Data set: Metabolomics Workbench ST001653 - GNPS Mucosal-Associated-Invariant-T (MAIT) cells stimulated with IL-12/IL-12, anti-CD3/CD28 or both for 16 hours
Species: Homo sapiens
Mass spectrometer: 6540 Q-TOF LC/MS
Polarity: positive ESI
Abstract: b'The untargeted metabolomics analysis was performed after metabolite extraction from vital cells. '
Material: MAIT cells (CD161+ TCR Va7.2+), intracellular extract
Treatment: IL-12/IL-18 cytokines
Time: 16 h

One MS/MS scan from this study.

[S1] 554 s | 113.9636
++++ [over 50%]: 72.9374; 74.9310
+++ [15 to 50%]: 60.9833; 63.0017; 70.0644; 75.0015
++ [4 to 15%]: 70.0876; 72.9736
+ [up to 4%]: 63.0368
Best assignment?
Reads as inorganic or metal-containing ion. A better scan would help confirm this.
